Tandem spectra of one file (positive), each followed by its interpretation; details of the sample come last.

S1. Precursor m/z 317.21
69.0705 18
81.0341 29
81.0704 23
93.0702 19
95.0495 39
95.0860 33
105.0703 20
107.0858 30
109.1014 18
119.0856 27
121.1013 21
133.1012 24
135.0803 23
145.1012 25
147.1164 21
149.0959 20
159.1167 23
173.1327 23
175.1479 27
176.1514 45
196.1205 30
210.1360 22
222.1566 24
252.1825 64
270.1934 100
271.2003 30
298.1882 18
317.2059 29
Small ions: 173.1327 C13H17+, 149.0959 C10H13O+, 135.0803 C9H11O+, 119.0856 C9H11+, 109.1014 C8H13+, 107.0858 C8H11+, 105.0703 C8H9+, 95.0860 C7H11+, 95.0495 C6H7O+, 93.0702 C7H9+, 81.0704 C6H9+, 81.0341 C5H5O+. Eluted at 6.0 min.

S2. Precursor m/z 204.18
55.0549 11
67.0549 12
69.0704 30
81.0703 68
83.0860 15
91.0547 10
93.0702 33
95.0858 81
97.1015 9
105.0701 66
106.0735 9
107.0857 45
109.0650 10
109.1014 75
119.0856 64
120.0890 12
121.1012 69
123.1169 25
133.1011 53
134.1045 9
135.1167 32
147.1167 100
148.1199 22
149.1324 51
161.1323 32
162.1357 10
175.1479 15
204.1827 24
Unknown. Eluted at 6.0 min.

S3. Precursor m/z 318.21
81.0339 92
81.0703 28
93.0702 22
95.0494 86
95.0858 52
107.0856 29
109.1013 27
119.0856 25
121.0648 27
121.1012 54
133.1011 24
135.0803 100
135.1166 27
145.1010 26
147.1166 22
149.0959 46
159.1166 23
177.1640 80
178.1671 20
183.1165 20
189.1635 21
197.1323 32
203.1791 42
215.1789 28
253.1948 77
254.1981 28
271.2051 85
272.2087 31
Small ions: 109.1013 C8H13+, 107.0856 C8H11+, 95.0858 C7H11+, 95.0494 C6H7O+, 93.0702 C7H9+, 81.0703 C6H9+, 81.0339 C5H5O+. Eluted at 6.0 min.

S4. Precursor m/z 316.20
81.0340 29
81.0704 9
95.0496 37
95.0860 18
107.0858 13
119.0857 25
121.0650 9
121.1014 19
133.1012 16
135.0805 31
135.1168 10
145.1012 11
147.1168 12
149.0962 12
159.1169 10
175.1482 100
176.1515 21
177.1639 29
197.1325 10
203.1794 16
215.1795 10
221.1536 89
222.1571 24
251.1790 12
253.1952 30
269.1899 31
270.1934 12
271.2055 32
Small ions: 149.0962 C10H13O+, 135.0805 C9H11O+, 121.0650 C8H9O+, 119.0857 C9H11+, 107.0858 C8H11+, 95.0860 C7H11+, 95.0496 C6H7O+, 81.0704 C6H9+, 81.0340 C5H5O+. Eluted at 6.1 min.

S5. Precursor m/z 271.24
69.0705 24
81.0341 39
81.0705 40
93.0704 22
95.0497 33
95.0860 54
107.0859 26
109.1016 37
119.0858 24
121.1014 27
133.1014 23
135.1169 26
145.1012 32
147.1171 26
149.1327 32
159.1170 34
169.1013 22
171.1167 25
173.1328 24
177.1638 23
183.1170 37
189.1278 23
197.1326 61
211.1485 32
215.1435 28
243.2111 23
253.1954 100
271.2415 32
Small ions: 171.1167 C13H15+, 149.1327 C11H17+, 109.1016 C8H13+, 107.0859 C8H11+, 95.0860 C7H11+, 93.0704 C7H9+, 81.0705 C6H9+. Eluted at 6.1 min.

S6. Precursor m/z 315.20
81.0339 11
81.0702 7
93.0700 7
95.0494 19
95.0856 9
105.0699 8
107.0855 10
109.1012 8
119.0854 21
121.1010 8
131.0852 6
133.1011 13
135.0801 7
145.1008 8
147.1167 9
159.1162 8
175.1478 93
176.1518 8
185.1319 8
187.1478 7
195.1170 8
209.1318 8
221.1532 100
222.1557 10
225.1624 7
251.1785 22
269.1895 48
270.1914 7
Small ions: 109.1012 C8H13+, 107.0855 C8H11+, 105.0699 C8H9+, 95.0856 C7H11+, 95.0494 C6H7O+, 93.0700 C7H9+, 81.0702 C6H9+, 81.0339 C5H5O+. Eluted at 6.1 min.

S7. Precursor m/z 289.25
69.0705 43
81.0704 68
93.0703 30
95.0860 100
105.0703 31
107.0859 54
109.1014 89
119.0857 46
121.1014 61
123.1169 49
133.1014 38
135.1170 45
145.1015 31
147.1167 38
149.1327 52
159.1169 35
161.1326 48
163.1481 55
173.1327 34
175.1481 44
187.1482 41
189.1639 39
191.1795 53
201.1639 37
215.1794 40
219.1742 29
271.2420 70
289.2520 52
Small ions: 123.1169 C9H15+, 109.1014 C8H13+, 95.0860 C7H11+, 81.0704 C6H9+, 69.0705 C5H9+. Eluted at 6.1 min.

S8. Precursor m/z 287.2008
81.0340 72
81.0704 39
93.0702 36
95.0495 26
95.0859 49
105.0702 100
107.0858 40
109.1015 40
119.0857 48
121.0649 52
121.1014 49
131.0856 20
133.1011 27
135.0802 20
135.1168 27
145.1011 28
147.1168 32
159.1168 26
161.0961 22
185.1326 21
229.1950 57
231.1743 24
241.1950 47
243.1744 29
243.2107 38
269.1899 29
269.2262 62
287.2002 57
Small ions: 135.0802 C9H11O+, 121.0649 C8H9O+, 119.0857 C9H11+, 109.1015 C8H13+, 107.0858 C8H11+, 105.0702 C8H9+, 95.0859 C7H11+, 95.0495 C6H7O+, 93.0702 C7H9+, 81.0704 C6H9+, 81.0340 C5H5O+. Eluted at 6.1 min.

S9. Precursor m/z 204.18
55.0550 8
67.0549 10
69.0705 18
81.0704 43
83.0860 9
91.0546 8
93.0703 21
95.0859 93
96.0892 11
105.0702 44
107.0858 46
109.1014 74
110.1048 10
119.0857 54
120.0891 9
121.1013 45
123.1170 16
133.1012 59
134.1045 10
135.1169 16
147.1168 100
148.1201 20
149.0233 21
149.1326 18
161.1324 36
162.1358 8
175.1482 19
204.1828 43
No annotation. Eluted at 6.1 min.

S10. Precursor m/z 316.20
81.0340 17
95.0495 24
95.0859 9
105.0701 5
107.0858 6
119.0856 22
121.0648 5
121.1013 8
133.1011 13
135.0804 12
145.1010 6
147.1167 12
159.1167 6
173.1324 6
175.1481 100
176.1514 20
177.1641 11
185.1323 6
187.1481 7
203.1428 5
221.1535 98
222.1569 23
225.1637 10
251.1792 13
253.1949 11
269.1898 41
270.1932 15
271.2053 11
Small ions: 173.1324 C13H17+, 135.0804 C9H11O+, 119.0856 C9H11+, 107.0858 C8H11+, 105.0701 C8H9+, 95.0859 C7H11+, 95.0495 C6H7O+, 81.0340 C5H5O+. Eluted at 6.1 min.

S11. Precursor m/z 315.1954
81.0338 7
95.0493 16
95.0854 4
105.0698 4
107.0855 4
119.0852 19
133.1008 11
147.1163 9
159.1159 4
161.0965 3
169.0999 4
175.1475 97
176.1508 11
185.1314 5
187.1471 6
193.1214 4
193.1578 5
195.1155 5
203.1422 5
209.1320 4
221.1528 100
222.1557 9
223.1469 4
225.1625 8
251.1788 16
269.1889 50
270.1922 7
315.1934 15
Small ions: 119.0852 C9H11+, 95.0493 C6H7O+, 81.0338 C5H5O+. Eluted at 6.2 min.

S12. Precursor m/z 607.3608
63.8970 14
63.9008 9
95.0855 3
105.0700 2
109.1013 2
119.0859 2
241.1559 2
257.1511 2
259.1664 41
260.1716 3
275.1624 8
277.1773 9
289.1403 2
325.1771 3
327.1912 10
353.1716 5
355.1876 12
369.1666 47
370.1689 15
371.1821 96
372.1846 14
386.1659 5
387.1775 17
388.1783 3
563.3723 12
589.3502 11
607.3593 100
No annotation. Eluted at 6.2 min.

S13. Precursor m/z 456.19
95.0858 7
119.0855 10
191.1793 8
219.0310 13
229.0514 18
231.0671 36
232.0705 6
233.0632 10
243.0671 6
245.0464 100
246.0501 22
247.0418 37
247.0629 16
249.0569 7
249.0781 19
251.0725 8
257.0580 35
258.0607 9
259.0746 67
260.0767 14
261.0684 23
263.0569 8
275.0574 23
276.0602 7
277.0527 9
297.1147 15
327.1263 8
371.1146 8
Small ions: 119.0855 C9H11+, 95.0858 C7H11+. Eluted at 6.2 min.

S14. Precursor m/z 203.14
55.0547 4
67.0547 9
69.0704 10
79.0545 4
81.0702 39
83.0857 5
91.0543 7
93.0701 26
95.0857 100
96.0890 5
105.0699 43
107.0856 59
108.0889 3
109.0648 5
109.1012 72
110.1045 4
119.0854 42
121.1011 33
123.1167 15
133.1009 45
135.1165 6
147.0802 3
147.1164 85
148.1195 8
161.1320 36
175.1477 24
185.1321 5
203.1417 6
Small ions: 123.1167 C9H15+, 109.1012 C8H13+, 109.0648 C7H9O+, 107.0856 C8H11+, 95.0857 C7H11+, 93.0701 C7H9+, 81.0702 C6H9+, 69.0704 C5H9+, 67.0547 C5H7+. Eluted at 6.2 min.

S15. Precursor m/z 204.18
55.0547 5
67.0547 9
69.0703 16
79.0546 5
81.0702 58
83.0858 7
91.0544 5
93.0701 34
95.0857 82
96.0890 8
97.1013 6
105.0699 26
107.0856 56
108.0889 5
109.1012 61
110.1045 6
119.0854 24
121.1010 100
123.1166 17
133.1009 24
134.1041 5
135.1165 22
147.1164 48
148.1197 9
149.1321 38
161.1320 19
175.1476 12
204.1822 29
No annotation. Eluted at 6.2 min.

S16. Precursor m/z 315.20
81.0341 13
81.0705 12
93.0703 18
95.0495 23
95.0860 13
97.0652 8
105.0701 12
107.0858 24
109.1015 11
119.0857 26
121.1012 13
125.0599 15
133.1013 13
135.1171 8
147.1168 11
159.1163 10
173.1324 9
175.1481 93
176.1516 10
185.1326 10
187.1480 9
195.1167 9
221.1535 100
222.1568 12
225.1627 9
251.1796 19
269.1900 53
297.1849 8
Small ions: 125.0599 C7H9O2+, 109.1015 C8H13+, 107.0858 C8H11+, 105.0701 C8H9+, 97.0652 C6H9O+, 95.0860 C7H11+, 95.0495 C6H7O+, 93.0703 C7H9+. Eluted at 6.2 min.

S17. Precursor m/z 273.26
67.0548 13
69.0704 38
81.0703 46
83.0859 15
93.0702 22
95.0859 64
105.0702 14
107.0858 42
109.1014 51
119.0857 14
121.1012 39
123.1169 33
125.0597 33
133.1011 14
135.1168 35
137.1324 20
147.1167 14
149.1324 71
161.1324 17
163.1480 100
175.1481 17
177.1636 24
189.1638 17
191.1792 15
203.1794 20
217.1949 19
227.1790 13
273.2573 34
Small ions: 95.0859 C7H11+, 83.0859 C6H11+, 81.0703 C6H9+, 69.0704 C5H9+, 67.0548 C5H7+. Eluted at 6.2 min.

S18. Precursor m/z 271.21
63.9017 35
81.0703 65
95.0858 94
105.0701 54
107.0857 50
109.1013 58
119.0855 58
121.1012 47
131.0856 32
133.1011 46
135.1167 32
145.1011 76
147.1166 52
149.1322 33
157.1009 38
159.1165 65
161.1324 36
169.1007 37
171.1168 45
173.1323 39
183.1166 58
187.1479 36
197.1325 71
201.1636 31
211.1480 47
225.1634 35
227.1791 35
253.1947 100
Small ions: 109.1013 C8H13+, 95.0858 C7H11+, 81.0703 C6H9+. Eluted at 6.2 min.

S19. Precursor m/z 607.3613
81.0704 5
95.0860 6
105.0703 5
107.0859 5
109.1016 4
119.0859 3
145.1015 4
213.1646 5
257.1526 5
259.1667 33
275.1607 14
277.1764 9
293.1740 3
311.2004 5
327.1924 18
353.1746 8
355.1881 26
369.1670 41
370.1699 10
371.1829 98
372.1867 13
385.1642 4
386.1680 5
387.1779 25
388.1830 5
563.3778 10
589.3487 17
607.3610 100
Small ions: 95.0860 C7H11+, 81.0704 C6H9+. Eluted at 6.2 min.

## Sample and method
Source: Euphorbiaceae
Acquired on: Q-Exactive Plus
Preparation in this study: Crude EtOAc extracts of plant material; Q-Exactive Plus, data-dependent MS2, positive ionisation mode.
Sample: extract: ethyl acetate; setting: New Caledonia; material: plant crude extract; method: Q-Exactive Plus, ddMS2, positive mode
Project: New Caledonian Euphorbiaceae part1
